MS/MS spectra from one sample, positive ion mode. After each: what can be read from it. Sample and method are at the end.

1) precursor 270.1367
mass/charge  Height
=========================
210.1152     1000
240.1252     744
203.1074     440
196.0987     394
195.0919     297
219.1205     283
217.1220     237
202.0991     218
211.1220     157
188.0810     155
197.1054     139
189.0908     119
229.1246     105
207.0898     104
Neutral losses: CH2O to 240.1252, C2H4O2 to 210.1152. No formula scored well. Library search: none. RT 328 s.

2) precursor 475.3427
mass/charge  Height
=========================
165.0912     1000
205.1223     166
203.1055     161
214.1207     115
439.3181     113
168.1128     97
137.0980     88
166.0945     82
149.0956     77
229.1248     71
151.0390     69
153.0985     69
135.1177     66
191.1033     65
Best ion formula, uncertain: C29H47O5+. RT 296 s.
Assigned peaks: 135.1177 C10H15+; 149.0956 C10H13O+; 151.0390 C8H7O3+; 165.0912 C10H13O2+; 205.1223 C13H17O2+

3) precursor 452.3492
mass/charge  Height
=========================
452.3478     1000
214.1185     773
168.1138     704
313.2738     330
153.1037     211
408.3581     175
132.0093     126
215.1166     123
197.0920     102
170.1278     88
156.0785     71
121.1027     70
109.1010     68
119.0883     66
Fragments with one fitting formula: 168.1138 C8H14N3O+, 109.1010 C8H13+. Tentative formulas, best first: C25H46N3O4+ (59% of fragment height). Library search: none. RT 282 s.

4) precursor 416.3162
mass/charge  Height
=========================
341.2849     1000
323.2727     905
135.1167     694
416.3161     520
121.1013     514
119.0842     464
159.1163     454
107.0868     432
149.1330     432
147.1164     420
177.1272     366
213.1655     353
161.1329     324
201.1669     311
[M+H-H2O]+ of C26H43NO4; probably Glycolithocholic acid, CC(CCC(=O)NCC(=O)O)C1CCC2C3CCC4CC(O)CCC4(C)C3CCC12C or a near isomer. Likely class: Steroids and steroid derivatives. RT 257 s.
Assigned peaks: 121.1013 C9H13+; 135.1167 C10H15+; 147.1164 C11H15+; 149.1330 C11H17+; 159.1163 C12H15+; 161.1329 C12H17+; 177.1272 C12H17O+; 323.2727 C24H35+ loss of C2H7NO3; 341.2849 C24H37O+ loss of C2H5NO2; 416.3161 precursor

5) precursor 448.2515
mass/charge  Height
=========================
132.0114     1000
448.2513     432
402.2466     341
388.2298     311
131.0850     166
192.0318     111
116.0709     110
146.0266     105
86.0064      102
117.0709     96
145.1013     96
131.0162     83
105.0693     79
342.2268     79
Neutral losses: CH2O2 to 402.2466, C2H4O2 to 388.2298. Fragments with one fitting formula: 145.1013 C11H13+, 116.0709 C5H10NO2+. No formula scored well. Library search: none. RT 269 s.

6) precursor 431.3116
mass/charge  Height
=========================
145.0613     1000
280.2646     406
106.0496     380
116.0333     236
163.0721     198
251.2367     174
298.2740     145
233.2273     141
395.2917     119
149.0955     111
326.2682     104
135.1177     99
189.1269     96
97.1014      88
Tentatively N-3-hydroxy-13-methyl-hexadecanoyl glycyl-serine, CC(C)CCCCCCCCCCCC(O)CC(=O)NCC(=O)NC(CO)C(=O)O or a related isomer (C22H42N2O6, [M+H]+). Likely class: Carboxylic acids and derivatives. RT 301 s.
Assigned peaks: 97.1014 C7H13+; 106.0496 C3H8NO3+; 135.1177 C10H15+; 145.0613 C5H9N2O3+; 149.0955 C10H13O+; 163.0721 C5H11N2O4+; 189.1269 C13H17O+; 233.2273 C17H29+; 251.2367 C17H31O+; 280.2646 C18H34NO+; 298.2740 C18H36NO2+; 395.2917 C22H39N2O4+ loss of 2 H2O
Structure candidates for C22H42N2O6 [M+H]+, most likely first: 0.64 N-3-hydroxy-13-methyl-hexadecanoyl glycyl-serine, CC(C)CCCCCCCCCCCC(O)CC(=O)NCC(=O)NC(CO)C(=O)O; 0.04 CCCCCCCCCCCCCCC(O)CC(=O)NCC(=O)NC(CO)C(=O)O (in silico); 0.32 not listed

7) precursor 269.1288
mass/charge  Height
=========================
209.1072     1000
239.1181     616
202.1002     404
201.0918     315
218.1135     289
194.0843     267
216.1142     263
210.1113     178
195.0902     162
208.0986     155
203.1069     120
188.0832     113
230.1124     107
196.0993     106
Neutral losses: CH2O to 239.1181, C2H4O2 to 209.1072. No formula scored well. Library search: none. RT 345 s.

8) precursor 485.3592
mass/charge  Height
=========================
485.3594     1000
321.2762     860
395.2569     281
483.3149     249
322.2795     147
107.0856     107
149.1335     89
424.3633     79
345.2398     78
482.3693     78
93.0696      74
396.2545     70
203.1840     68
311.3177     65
Fragments with one fitting formula: 107.0856 C8H11+, 93.0696 C7H9+. No formula scored well. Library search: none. RT 342 s.
